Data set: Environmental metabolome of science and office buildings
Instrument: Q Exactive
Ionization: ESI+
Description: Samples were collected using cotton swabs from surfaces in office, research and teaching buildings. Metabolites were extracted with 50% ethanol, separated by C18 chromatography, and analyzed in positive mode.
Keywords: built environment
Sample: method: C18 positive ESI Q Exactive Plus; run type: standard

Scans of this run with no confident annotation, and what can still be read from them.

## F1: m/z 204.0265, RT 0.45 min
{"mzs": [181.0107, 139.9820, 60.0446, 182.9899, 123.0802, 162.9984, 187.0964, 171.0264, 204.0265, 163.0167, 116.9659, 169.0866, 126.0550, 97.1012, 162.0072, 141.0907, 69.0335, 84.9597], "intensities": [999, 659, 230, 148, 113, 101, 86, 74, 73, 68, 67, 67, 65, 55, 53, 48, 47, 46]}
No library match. No confident formula. Small ions: 60.0446 C2H6NO+.

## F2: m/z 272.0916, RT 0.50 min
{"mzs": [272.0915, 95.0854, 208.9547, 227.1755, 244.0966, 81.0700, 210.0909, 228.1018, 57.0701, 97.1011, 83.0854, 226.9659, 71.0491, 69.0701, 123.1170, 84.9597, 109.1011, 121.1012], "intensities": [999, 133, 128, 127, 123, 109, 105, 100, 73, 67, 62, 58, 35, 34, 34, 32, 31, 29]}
Best ion formula, uncertain: C15H14NO4+. The call may need more than this one scan.

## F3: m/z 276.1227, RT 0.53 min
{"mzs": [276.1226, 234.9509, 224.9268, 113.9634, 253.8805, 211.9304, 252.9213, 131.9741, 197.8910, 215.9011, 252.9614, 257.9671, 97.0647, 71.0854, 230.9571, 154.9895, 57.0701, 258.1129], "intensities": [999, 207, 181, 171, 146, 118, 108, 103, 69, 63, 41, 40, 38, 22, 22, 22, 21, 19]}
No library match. No confident formula. Small ions: 97.0647 C6H9O+, 71.0854 C5H11+, 57.0701 C4H9+.

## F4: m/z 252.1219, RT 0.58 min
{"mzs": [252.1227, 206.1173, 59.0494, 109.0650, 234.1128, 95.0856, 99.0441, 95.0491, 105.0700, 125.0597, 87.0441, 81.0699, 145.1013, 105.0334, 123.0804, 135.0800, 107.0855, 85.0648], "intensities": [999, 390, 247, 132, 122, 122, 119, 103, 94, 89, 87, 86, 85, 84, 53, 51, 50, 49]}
Best ion formula, uncertain: C12H15N5Na+. Another ion of the same compound would help confirm this.

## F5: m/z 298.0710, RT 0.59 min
{"mzs": [298.0705, 210.0546, 254.0808, 87.0438, 270.0764, 107.0489, 81.0698, 99.0439, 254.0440, 256.2630, 89.0595, 133.0648, 83.0854, 95.0856, 257.9683, 109.1008, 107.0855, 125.0595], "intensities": [999, 265, 101, 84, 68, 67, 60, 53, 51, 46, 29, 28, 27, 26, 26, 25, 22, 22], "annotation": ["C16H12NO5+ (precursor)", "C13H8NO2+ (loss of C3H4O3)", "C15H12NO3+ (loss of CO2)", "", "C15H12NO4+ (loss of CO)", "C7H7O+ (loss of C9H5NO4)", "", "", "C14H8NO4+ (loss of C2H4O)", "", "", "", "", "", "", "", "", ""]}
Best ion formula, uncertain: C16H12NO5+.

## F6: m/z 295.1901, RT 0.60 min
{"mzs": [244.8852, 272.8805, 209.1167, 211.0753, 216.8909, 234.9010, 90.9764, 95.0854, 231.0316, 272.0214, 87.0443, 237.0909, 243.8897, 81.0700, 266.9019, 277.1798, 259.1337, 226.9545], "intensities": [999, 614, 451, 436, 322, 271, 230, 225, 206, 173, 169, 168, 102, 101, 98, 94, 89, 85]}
The ion is C17H27O4+. Some main peaks are unassigned, so the spectrum may be mixed.

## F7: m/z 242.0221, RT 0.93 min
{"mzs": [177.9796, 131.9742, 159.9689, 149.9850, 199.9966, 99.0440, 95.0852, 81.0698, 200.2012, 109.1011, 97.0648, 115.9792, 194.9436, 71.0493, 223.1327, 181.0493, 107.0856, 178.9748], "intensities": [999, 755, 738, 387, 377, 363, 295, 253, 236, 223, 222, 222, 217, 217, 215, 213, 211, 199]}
Likely iron adduct ion: FeC7H12N3O3+.

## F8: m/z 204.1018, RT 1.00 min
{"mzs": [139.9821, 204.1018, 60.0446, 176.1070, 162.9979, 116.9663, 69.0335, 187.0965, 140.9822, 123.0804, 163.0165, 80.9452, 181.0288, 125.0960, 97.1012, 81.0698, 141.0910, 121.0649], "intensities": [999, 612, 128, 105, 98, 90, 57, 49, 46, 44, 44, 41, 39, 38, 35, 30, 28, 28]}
Best ion formula, uncertain: C12H14NO2+. The call may need more than this one scan. Some main peaks are unassigned, so the spectrum may be mixed.

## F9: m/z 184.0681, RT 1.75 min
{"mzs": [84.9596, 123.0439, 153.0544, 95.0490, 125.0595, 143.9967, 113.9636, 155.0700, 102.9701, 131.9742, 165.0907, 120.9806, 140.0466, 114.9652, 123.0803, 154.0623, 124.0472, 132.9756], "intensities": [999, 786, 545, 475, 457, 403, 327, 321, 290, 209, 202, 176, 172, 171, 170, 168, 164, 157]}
Best ion formula, uncertain: C9H11O4+. The selected precursor is its M+1 isotope peak.

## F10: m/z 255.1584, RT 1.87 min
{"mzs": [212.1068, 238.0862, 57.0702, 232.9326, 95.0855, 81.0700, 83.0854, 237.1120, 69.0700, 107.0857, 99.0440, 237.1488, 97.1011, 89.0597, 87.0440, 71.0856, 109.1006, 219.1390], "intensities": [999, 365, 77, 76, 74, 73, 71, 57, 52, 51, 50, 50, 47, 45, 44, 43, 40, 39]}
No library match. No confident formula. Small ions: 107.0857 C8H11+, 99.0440 C5H7O2+, 95.0855 C7H11+, 83.0854 C6H11+, 81.0700 C6H9+, 69.0700 C5H9+, 57.0702 C4H9+.

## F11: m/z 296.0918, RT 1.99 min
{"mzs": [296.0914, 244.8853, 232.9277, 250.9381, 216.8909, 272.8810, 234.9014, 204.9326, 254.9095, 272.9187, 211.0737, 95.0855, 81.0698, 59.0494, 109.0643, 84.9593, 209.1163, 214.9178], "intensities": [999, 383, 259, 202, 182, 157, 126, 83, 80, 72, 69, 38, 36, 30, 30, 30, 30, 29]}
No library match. No confident formula. Small ions: 109.0643 C7H9O+, 95.0855 C7H11+, 81.0698 C6H9+, 59.0494 C3H7O+.

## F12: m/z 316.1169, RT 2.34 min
{"mzs": [240.1017, 272.1279, 149.0596, 316.1176, 105.0334, 241.1051, 150.0630, 273.1313, 212.1068, 298.1067, 198.0910, 284.0909], "intensities": [999, 553, 404, 155, 98, 88, 62, 57, 51, 34, 23, 22], "annotation": ["C15H14NO2+ (loss of C2H4O3)", "C16H18NO3+ (loss of CO2)", "C9H9O2+ (loss of C8H9NO3)", "C17H18NO5+ (precursor)", "C7H5O+", "", "", "", "C14H14NO+ (loss of C3H4O4)", "", "", ""]}
Likely formula C17H17NO5 ([M+H]+, ion C17H18NO5+).

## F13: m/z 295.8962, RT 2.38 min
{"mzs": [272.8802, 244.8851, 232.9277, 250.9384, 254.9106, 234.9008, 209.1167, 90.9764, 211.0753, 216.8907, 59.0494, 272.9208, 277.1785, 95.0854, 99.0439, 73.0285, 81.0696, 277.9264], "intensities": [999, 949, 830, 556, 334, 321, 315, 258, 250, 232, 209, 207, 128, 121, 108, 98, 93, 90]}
Likely inorganic or metal-containing ion.

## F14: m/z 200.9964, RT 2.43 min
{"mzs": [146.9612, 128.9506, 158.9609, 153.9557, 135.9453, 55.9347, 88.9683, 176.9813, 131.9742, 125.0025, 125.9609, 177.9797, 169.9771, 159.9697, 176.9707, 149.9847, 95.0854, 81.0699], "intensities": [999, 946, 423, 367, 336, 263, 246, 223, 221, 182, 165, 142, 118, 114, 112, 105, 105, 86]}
Likely inorganic or metal-containing ion.

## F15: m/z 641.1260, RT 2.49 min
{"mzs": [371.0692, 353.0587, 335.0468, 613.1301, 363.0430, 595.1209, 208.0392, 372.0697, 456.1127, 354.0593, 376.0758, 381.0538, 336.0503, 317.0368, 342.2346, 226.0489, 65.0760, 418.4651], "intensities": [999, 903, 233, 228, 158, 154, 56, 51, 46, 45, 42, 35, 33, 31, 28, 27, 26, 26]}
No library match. No confident formula. Neutral losses: CO to 613.1301, CH2O2 to 595.1209.

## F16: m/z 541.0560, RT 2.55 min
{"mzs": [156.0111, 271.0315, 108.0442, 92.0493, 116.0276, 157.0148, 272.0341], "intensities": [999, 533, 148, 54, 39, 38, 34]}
The ion at 271.0315 would be the monomer if this is a proton-bound dimer. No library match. No confident formula. Small ions: 108.0442 C6H6NO+, 92.0493 C6H6N+.

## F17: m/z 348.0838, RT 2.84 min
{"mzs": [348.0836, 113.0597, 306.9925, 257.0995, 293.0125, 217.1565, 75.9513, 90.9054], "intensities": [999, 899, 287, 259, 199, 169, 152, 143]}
The ion is C18H15NNaO5+. Another ion of the same compound would help confirm this.

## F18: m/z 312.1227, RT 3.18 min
{"mzs": [266.0809, 312.1221, 91.0541, 192.9098, 149.0233, 238.0863, 248.9007, 288.9274, 266.9113, 267.0846, 73.0287, 238.9158, 220.9056, 239.0892, 84.9598, 89.0599, 283.0785, 125.0964], "intensities": [999, 400, 319, 155, 141, 121, 105, 94, 93, 91, 75, 53, 49, 45, 39, 35, 30, 29], "annotation": ["C16H12NO3+ (loss of C2H6O)", "C18H18NO4+ (precursor)", "C7H7+", "", "C8H5O3+ (loss of C10H13NO)", "C15H12NO2+ (loss of C3H6O2)", "", "", "", "", "C3H5O2+", "", "", "", "", "", "", ""]}
Likely formula C18H17NO4 ([M+H]+, ion C18H18NO4+).

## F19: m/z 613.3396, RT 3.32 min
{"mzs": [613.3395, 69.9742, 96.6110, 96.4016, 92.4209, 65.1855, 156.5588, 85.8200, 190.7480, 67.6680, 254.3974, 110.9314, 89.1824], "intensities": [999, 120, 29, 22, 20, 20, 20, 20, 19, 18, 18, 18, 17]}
The ion is C26H54NaO14+. Another ion of the same compound would help confirm this.

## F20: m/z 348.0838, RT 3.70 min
{"mzs": [348.0827, 113.0594, 301.0896, 320.0519, 276.0631, 204.0444, 124.0866, 319.0999, 178.0863, 302.0906, 71.0854, 294.8865, 76.9345, 226.1077, 97.0158, 67.8792, 275.1476, 240.2426], "intensities": [999, 371, 249, 242, 173, 68, 57, 55, 50, 50, 47, 45, 44, 41, 41, 41, 39, 39], "annotation": ["C18H15NNaO5+ (precursor)", "C6H9O2+", "", "C16H11NNaO5+ (loss of C2H4)", "C15H11NNaO3+ (loss of C3H4O2)", "", "", "", "C10H12NO2+ (loss of C8H3NaO3)", "", "", "", "", "", "C4H3NO2+•", "", "", ""]}
Likely formula C18H15NO5 ([M+Na]+, ion C18H15NNaO5+). Another ion of the same compound would help confirm this.

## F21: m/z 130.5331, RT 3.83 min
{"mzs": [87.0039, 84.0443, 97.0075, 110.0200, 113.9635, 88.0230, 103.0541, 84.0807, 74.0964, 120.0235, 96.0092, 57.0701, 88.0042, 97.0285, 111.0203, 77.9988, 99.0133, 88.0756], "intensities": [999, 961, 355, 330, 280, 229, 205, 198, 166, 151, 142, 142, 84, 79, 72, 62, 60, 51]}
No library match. No confident formula.

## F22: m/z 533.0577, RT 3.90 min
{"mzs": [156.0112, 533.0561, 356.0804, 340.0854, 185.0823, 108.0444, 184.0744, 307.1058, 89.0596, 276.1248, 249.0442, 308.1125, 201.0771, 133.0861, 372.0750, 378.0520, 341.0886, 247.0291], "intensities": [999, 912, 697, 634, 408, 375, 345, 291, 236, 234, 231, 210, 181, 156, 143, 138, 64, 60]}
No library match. No confident formula. Small ions: 133.0861 C6H13O3+, 108.0444 C6H6NO+, 89.0596 C4H9O2+.

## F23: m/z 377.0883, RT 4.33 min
{"mzs": [281.1003, 337.1043, 345.0614, 336.0847, 149.0595], "intensities": [999, 865, 350, 315, 87], "annotation": ["C13H14N4NaO2+ (loss of CH4O3S)", "", "C13H14N4NaO4S+ (loss of CH4O)", "", "C9H9O2+"]}
Likely formula C14H18N4O5S ([M+Na]+, ion C14H18N4NaO5S+). Another ion of the same compound would help confirm this.

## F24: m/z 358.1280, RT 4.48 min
{"mzs": [330.0969, 312.0858, 266.0810, 284.0912, 72.9692, 97.0786], "intensities": [999, 529, 223, 110, 46, 43], "annotation": ["C17H16NO6+ (loss of C2H4)", "C17H14NO5+ (loss of C2H6O)", "C16H12NO3+ (loss of C3H8O3)", "C16H14NO4+ (loss of C3H6O2)", "", ""]}
Likely formula C19H19NO6 ([M+H]+, ion C19H20NO6+).
Ranked candidates for C19H19NO6 [M+H]+: CCOC(=O)c1cn2c(cc1=O)-c1cc3c(cc1CC2)OCC(O)CO3 (0.10) | none of these (0.90)

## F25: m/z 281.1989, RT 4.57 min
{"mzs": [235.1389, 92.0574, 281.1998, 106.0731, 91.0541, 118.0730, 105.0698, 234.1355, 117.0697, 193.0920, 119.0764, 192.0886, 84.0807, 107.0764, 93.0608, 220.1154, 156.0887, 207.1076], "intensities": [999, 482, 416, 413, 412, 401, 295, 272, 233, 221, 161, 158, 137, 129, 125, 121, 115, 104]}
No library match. No confident formula. Small ions: 117.0697 C9H9+, 105.0698 C8H9+, 91.0541 C7H7+, 84.0807 C5H10N+.
